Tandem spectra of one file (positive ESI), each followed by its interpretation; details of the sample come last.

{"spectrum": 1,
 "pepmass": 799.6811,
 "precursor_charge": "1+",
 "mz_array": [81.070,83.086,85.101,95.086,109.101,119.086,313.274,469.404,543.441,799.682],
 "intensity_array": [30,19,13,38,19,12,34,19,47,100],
 "ion": ["C6H9+","C6H11+","C6H13+","C7H11+","C8H13+","C9H11+","C19H37O3+","C32H53O2+","C35H59O4+","C51H91O6+ (precursor)"]}
Result: Best ion formula, uncertain: C51H91O6+. Elutes at 610 s.

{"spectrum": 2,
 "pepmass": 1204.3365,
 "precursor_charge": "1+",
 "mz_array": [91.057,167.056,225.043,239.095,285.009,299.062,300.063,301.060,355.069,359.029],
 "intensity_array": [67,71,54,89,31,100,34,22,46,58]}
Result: Reads as siloxane background ion. (p = 0.95). Elutes at 653 s.

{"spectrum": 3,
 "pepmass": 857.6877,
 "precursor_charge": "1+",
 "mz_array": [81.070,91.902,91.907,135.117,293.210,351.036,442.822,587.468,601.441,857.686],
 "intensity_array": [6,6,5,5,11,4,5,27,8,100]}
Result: Best ion formula, uncertain: C51H94NaO8+. A better scan would help confirm this. Elutes at 646 s.

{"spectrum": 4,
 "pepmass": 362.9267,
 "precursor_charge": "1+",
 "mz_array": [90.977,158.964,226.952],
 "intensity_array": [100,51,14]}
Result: Probably not a sample metabolite as such: salt cluster ion, C5H5O10Na6+. (p = 0.94). Elutes at 665 s.

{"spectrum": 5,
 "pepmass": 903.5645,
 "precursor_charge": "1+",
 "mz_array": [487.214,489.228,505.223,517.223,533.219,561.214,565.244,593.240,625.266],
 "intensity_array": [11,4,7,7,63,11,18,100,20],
 "ion": ["C31H27N4O2+","","","","C32H29N4O4+","C33H29N4O5+","C33H33N4O5+","C34H33N4O6+","C35H37N4O7+"]}
Result: Best ion formula, uncertain: C55H75N4O7+. (p = 0.66). Elutes at 651 s.

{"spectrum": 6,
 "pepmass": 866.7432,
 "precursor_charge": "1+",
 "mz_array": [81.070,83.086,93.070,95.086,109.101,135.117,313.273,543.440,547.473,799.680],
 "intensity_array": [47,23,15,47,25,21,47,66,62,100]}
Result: Low-mass fragments fit 135.117 C10H15+, 109.101 C8H13+, 95.086 C7H11+, 93.070 C7H9+, 83.086 C6H11+, 81.070 C6H9+. Elutes at 613 s.

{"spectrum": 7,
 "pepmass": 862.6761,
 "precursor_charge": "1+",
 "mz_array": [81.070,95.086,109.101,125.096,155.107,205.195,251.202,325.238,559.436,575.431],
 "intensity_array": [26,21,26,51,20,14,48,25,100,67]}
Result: Low-mass fragments fit 155.107 C9H15O2+, 125.096 C8H13O+, 109.101 C8H13+, 95.086 C7H11+, 81.070 C6H9+. Elutes at 645 s.

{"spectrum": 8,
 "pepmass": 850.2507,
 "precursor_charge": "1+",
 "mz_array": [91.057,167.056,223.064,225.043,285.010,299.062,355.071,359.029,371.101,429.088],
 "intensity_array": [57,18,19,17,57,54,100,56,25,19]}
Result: Reads as siloxane background ion. (p = 0.95). Elutes at 649 s.

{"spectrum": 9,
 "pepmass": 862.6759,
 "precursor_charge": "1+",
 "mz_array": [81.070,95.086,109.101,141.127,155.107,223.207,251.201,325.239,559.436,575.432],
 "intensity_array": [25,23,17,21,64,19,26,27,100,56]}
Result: Low-mass fragments fit 155.107 C9H15O2+, 141.127 C9H17O+, 109.101 C8H13+, 95.086 C7H11+, 81.070 C6H9+. Elutes at 642 s.

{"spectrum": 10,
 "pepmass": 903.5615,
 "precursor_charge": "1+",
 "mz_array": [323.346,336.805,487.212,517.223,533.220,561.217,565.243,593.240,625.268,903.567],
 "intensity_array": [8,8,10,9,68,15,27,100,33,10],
 "ion": ["","","","","C32H29N4O4+","C35H31NO6+•","C33H33N4O5+","C34H33N4O6+","C35H37N4O7+","C55H75N4O7+ (precursor)"]}
Result: Best ion formula, uncertain: C55H75N4O7+. (p = 0.66). Elutes at 653 s.

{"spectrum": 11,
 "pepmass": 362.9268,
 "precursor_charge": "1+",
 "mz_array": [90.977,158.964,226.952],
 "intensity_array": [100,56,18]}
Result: Reads as inorganic or metal-containing ion. (p = 0.80). Elutes at 617 s.

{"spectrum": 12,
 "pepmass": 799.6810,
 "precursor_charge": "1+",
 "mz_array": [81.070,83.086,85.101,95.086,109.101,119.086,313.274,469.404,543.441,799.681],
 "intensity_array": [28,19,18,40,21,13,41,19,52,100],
 "ion": ["C6H9+","C6H11+","C6H13+","C7H11+","C8H13+","C9H11+","C19H37O3+","C32H53O2+","C35H59O4+","C51H91O6+ (precursor)"]}
Result: Best ion formula, uncertain: C51H91O6+. Elutes at 616 s.

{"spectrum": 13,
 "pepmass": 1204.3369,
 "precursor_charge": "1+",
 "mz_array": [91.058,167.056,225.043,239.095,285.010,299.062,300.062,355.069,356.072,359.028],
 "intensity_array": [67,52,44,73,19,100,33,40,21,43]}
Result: Reads as siloxane background ion. (p = 0.95). Elutes at 640 s.

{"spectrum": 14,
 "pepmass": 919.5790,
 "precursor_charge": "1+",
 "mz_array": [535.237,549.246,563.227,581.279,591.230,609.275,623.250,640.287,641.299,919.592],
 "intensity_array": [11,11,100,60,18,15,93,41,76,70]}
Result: No confident match or formula. Elutes at 660 s.

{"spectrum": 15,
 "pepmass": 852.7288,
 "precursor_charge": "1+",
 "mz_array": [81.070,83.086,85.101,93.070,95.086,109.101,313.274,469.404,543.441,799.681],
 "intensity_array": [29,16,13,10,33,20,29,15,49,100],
 "ion": ["C6H9+","C6H11+","C6H13+","C7H9+","C7H11+","C8H13+","C19H37O3+","","","C51H91O6+ (loss of 2 H2O + NH3)"]}
Result: Best ion formula, uncertain: C51H98NO8+. Elutes at 606 s.

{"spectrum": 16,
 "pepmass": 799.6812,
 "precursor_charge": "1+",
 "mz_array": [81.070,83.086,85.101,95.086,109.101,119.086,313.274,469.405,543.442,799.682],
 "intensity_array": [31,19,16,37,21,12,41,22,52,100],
 "ion": ["C6H9+","C6H11+","C6H13+","C7H11+","C8H13+","C9H11+","C19H37O3+","C32H53O2+","C35H59O4+","C51H91O6+ (precursor)"]}
Result: Best ion formula, uncertain: C51H91O6+. Elutes at 621 s.

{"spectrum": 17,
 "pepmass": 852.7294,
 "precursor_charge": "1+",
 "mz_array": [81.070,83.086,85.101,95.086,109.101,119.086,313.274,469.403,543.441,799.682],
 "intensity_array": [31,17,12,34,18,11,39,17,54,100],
 "ion": ["C6H9+","C6H11+","C6H13+","C7H11+","C8H13+","C9H11+","C19H37O3+","","","C51H91O6+ (loss of 2 H2O + NH3)"]}
Result: Best ion formula, uncertain: C51H98NO8+. Elutes at 623 s.

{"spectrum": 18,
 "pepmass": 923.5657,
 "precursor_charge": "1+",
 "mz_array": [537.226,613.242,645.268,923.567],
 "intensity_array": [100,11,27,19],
 "ion": ["","C35H34N4NaO5+","C36H38N4NaO6+","C56H76N4NaO6+ (precursor)"]}
Result: Likely formula C56H76N4O6 ([M+Na]+, ion C56H76N4NaO6+). Another ion of the same compound would help confirm this. (p = 0.88). Elutes at 668 s.

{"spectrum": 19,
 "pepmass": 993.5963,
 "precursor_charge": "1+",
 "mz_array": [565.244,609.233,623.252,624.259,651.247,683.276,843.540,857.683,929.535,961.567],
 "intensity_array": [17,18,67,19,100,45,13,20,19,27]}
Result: No annotation. Elutes at 606 s.

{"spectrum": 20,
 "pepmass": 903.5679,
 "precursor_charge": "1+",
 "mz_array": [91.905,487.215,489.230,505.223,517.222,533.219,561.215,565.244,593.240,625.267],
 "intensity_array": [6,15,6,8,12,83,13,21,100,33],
 "ion": ["","","C31H29N4O2+","","C31H33O7+","C32H29N4O4+","C33H29N4O5+","C33H33N4O5+","C34H33N4O6+","C35H37N4O7+"]}
Result: Best ion formula, uncertain: C55H75N4O7+. Class: Tetrapyrroles and derivatives. (p = 0.66). Elutes at 644 s.

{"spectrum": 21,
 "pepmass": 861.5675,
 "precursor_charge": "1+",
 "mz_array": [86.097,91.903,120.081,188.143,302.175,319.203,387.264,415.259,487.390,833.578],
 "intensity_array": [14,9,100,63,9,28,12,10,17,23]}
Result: Low-mass fragments fit 120.081 C8H10N+, 86.097 C5H12N+. Possible markers: 120.081 (phenylalanine immonium). Elutes at 607 s.

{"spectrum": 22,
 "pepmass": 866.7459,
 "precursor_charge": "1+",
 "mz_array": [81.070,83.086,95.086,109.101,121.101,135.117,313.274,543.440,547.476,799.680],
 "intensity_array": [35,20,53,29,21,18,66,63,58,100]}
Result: Low-mass fragments fit 135.117 C10H15+, 121.101 C9H13+, 109.101 C8H13+, 95.086 C7H11+, 83.086 C6H11+, 81.070 C6H9+. Elutes at 615 s.

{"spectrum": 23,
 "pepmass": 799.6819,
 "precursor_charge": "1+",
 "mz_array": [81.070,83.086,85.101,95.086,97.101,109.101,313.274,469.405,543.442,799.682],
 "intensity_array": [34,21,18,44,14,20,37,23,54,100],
 "ion": ["C6H9+","C6H11+","C6H13+","C7H11+","C7H13+","C8H13+","C19H37O3+","C32H53O2+","C35H59O4+","C51H91O6+ (precursor)"]}
Result: Best ion formula, uncertain: C51H91O6+. Elutes at 627 s.

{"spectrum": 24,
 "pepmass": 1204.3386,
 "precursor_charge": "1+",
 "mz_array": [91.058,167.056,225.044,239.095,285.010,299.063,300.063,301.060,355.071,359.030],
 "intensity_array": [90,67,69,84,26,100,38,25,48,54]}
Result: Reads as siloxane background ion. (p = 0.95). Elutes at 652 s.

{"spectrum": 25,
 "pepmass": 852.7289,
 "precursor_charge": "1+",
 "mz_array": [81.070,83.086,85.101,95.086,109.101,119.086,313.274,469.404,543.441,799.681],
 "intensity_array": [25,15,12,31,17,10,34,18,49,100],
 "ion": ["C6H9+","C6H11+","C6H13+","C7H11+","C8H13+","C9H11+","C19H37O3+","","","C51H91O6+ (loss of 2 H2O + NH3)"]}
Result: Best ion formula, uncertain: C51H98NO8+. Elutes at 618 s.

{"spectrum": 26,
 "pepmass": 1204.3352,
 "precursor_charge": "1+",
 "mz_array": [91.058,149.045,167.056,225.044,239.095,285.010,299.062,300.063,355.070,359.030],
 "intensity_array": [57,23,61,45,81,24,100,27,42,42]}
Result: Reads as siloxane background ion. (p = 0.95). Elutes at 658 s.

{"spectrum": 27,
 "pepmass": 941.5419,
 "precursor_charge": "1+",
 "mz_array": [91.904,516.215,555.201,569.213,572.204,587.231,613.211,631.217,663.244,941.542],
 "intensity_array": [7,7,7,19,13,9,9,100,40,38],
 "ion": ["","","","C30H32N3NaO7+•","","","","C34H32N4NaO7+","","C55H74N4NaO8+ (precursor)"]}
Result: Likely formula C55H74N4O8 ([M+Na]+, ion C55H74N4NaO8+). Class: Tetrapyrroles and derivatives. Another ion of the same compound would help confirm this. (p = 0.87). Elutes at 667 s.

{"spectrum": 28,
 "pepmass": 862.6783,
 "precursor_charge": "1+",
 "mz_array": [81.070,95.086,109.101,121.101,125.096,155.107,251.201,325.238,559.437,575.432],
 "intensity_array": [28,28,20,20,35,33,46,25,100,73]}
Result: Low-mass fragments fit 155.107 C9H15O2+, 125.096 C8H13O+, 121.101 C9H13+, 109.101 C8H13+, 95.086 C7H11+, 81.070 C6H9+. Elutes at 644 s.

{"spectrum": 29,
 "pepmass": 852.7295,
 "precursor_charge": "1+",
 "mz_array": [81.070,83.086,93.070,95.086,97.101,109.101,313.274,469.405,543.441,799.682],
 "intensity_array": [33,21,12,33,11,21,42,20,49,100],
 "ion": ["C6H9+","C6H11+","C7H9+","C7H11+","C7H13+","C8H13+","C19H37O3+","","","C51H91O6+ (loss of 2 H2O + NH3)"]}
Result: Best ion formula, uncertain: C51H98NO8+. Elutes at 629 s.

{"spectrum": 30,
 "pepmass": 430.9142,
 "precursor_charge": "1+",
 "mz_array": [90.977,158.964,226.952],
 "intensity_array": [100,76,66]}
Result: Probably not a sample metabolite as such: salt cluster ion, C6H6O12Na7+. (p = 0.84). Elutes at 667 s.

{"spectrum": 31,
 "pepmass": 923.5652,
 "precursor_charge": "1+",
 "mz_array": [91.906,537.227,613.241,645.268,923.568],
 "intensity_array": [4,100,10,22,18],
 "ion": ["","","","C36H38N4NaO6+","C56H76N4NaO6+ (precursor)"]}
Result: Likely formula C56H76N4O6 ([M+Na]+, ion C56H76N4NaO6+). Class: Tetrapyrroles and derivatives. Another ion of the same compound would help confirm this. (p = 0.88). Elutes at 662 s.

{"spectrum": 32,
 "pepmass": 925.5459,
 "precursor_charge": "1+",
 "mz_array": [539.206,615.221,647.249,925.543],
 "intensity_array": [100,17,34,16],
 "ion": ["","C34H32N4NaO6+","","C55H74N4NaO7+ (precursor)"]}
Result: Likely formula C55H74N4O7 ([M+Na]+, ion C55H74N4NaO7+). Another ion of the same compound would help confirm this. (p = 0.73). Elutes at 650 s.

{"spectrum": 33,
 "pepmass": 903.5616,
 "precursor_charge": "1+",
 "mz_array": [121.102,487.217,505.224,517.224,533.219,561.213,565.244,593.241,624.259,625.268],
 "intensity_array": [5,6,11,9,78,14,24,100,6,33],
 "ion": ["C9H13+","C36H27N2+","C31H29N4O3+","","C32H29N4O4+","C33H29N4O5+","C33H33N4O5+","C34H33N4O6+","","C35H37N4O7+"]}
Result: Best ion formula, uncertain: C55H75N4O7+. (p = 0.66). Elutes at 644 s.

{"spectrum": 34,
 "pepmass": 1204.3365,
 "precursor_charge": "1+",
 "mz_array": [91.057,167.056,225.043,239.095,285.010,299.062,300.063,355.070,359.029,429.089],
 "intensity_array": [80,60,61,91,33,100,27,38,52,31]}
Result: Reads as siloxane background ion. (p = 0.95). Elutes at 646 s.

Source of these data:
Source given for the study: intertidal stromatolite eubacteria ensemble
Instrument: Q Exactive
Preparation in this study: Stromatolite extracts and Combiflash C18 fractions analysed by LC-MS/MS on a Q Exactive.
This injection: setting: intertidal pool
Data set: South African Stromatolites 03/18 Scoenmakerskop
